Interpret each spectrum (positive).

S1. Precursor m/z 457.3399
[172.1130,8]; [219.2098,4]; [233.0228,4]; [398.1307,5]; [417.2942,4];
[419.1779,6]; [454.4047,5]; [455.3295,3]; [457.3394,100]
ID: Tentative composition C28H45N2O3+. A better scan would help confirm this. RT = 9.5 min

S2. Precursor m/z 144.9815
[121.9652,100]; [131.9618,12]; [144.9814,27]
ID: Likely inorganic or metal-containing ion. RT = 9.8 min

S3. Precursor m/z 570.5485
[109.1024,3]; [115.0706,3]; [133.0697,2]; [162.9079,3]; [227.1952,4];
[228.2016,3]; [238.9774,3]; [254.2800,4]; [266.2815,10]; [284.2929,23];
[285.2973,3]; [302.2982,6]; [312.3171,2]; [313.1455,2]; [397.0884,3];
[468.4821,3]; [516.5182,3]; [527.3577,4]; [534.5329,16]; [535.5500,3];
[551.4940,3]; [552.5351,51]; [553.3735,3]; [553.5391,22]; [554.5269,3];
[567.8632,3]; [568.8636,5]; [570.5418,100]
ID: Tentatively the lipid Cer 35:0;O3 (C35H71NO4, [M+H]+). A better scan would help confirm this. RT = 9.6 min.
Peaks: 570.5418: C35H72NO4+ (precursor); 552.5351: C35H70NO3+; 284.2929: C18H38NO+; 266.2815: C18H36N+

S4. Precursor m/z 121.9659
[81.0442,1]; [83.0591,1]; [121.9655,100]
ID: Likely inorganic or metal-containing ion. A better scan would help confirm this. RT = 10.1 min

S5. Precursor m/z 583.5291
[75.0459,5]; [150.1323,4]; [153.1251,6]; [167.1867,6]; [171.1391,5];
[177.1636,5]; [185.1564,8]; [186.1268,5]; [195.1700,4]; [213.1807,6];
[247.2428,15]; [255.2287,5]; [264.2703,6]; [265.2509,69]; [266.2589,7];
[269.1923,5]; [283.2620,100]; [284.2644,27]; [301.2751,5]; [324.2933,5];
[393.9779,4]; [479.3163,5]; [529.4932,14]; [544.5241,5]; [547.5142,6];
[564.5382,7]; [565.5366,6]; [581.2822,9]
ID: Ion C36H71O5+, likely [M+H]+ of C36H70O5; structure open. A better scan would help confirm this. RT = 9.5 min.
Peaks: 529.4932: C36H65O2+; 283.2620: C18H35O2+; 265.2509: C18H33O+; 177.1636: C13H21+
Possible structures for C36H70O5 [M+H]+ (probability): 12-(12-hydroxyoctadecanoyloxy)octadecanoic acid, CCCCCCC(O)CCCCCCCCCCC(=O)OC(CCCCCC)CCCCCCCCCCC(=O)O: 0.13; 12-(7-hydroxyoctadecanoyloxy)octadecanoic acid, CCCCCCCCCCCC(O)CCCCCC(=O)OC(CCCCCC)CCCCCCCCCCC(=O)O: 0.05; 2-(2-hexadecanoyloxyethoxy)ethyl hexadecanoate, CCCCCCCCCCCCCCCC(=O)OCCOCCOC(=O)CCCCCCCCCCCCCCC: 0.05; none of these: 0.77

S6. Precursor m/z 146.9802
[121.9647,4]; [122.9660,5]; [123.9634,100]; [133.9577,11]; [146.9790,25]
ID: Likely inorganic or metal-containing ion. RT = 9.9 min

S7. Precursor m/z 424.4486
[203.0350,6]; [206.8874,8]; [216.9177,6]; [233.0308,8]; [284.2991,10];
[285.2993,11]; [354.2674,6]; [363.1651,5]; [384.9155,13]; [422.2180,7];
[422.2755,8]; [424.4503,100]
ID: Tentative composition C28H58NO+. A better scan would help confirm this. RT = 9.9 min

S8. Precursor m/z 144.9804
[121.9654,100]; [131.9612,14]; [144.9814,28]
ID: Likely inorganic or metal-containing ion. RT = 10.4 min

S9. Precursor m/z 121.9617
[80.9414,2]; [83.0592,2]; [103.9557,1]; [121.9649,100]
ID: Likely inorganic or metal-containing ion. A better scan would help confirm this. RT = 10.1 min

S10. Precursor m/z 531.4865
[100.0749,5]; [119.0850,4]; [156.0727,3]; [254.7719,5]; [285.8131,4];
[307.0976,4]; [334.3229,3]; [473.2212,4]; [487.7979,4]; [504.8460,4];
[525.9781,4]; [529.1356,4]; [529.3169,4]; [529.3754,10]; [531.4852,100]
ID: Composition C32H64N2NaO2+; not identified further. Another ion of the same compound would help confirm this. RT = 9.7 min

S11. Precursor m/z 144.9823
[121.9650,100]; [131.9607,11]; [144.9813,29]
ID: Likely inorganic or metal-containing ion. RT = 9.8 min

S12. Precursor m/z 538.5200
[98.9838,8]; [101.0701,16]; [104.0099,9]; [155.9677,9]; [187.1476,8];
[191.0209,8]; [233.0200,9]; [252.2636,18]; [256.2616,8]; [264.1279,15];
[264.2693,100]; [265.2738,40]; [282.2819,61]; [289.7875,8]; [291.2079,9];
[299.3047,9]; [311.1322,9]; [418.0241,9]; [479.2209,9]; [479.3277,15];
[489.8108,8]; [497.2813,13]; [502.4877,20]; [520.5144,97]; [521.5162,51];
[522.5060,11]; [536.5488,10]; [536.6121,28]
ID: Composition C34H68NO3+; not identified further. RT = 9.9 min

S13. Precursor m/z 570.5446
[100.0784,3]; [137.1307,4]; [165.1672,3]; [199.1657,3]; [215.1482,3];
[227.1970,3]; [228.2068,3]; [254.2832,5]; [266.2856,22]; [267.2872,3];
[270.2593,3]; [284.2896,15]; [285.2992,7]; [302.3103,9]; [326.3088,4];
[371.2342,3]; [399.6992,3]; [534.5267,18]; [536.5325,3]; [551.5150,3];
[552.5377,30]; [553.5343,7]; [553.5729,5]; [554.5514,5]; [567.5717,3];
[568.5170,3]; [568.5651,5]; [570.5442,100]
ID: Composition C35H72NO4+; not identified further. RT = 9.6 min

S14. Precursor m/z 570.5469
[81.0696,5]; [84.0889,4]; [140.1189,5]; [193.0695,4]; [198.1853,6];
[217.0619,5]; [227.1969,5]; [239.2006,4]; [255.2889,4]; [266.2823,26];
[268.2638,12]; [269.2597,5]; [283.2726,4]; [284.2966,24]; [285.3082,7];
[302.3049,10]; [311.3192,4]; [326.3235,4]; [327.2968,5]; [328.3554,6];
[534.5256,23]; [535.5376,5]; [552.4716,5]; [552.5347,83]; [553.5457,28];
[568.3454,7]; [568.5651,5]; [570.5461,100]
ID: Ion C35H72NO4+, likely [M+H]+ of C35H71NO4; structure open. Likely class: Sphingolipids. RT = 9.7 min.
Peaks: 570.5461: C35H72NO4+ (precursor); 552.5347: C35H70NO3+; 328.3554: C21H46NO+; 302.3049: C18H40NO2+; 268.2638: C17H34NO+; 266.2823: C18H36N+; 239.2006: C15H27O2+; 198.1853: C12H24NO+; 81.0696: C6H9+

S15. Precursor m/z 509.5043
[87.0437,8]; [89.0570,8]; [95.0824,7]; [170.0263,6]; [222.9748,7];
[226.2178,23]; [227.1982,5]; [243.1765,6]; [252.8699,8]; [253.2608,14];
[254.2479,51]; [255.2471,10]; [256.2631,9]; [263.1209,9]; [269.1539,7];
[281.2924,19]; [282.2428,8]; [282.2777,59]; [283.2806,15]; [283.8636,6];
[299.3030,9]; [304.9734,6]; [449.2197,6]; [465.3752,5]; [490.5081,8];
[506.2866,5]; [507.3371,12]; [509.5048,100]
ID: Tentative composition C32H65N2O2+. RT = 9.7 min.
Peaks: 509.5048: C32H65N2O2+ (precursor); 299.3030: C18H39N2O+; 282.2777: C18H36NO+; 282.2428: C17H32NO2+; 281.2924: C18H37N2+; 256.2631: C16H34NO+; 254.2479: C16H32NO+; 227.1982: C14H27O2+; 87.0437: C4H7O2+

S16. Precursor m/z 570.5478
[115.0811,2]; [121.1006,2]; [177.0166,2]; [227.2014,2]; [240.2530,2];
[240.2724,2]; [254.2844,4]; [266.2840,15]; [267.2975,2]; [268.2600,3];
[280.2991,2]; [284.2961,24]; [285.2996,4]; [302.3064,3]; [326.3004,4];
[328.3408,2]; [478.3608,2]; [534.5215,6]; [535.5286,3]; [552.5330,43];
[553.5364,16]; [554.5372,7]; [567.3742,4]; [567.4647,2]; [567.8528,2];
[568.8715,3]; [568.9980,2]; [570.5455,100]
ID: Ion C35H72NO4+, likely [M+H]+ of C35H71NO4; structure open. A better scan would help confirm this. RT = 9.6 min.
Peaks: 570.5455: C35H72NO4+ (precursor); 552.5330: C35H70NO3+; 534.5215: C35H68NO2+; 280.2991: C19H38N+; 266.2840: C18H36N+; 254.2844: C17H36N+; 121.1006: C9H13+

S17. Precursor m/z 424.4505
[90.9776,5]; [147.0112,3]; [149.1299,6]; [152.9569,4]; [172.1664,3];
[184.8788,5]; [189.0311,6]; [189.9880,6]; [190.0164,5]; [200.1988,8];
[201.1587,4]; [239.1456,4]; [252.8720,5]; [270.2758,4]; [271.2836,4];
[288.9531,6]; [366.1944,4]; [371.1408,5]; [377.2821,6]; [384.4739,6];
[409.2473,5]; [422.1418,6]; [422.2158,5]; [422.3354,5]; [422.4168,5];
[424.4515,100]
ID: Tentative composition C28H58NO+. A better scan would help confirm this. RT = 9.9 min

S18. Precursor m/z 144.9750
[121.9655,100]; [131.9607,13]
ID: Likely inorganic or metal-containing ion. RT = 10.3 min

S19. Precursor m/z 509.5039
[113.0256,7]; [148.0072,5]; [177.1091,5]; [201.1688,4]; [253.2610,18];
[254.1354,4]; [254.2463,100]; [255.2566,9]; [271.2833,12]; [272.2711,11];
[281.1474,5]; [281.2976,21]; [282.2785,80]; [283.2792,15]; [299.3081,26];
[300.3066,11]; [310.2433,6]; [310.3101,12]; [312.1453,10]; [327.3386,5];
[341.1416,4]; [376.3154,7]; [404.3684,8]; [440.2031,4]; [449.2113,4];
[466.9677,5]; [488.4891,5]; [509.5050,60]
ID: Tentative composition C32H65N2O2+. A better scan would help confirm this. RT = 9.7 min.
Peaks: 509.5050: C32H65N2O2+ (precursor); 310.3101: C20H40NO+; 282.2785: C18H36NO+; 254.2463: C16H32NO+; 253.2610: C16H33N2+
Possible structures for C32H64N2O2 [M+H]+ (probability): N-[2-(tetradecanoylamino)ethyl]hexadecanamide, CCCCCCCCCCCCCCCC(=O)NCCNC(=O)CCCCCCCCCCCCC: 0.11; N-[4-(tetradecanoylamino)butyl]tetradecanamide, CCCCCCCCCCCCCC(=O)NCCCCNC(=O)CCCCCCCCCCCCC: 0.03; none of these: 0.86

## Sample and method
Organism: Homo sapiens
Mass spectrometer: maXis impact HD
Method: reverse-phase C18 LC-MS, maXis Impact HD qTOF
Extract: 90% ethanol-water
Material: stool (fecal swab)
Dataset: American Gut Phase 1 - Metabolomics
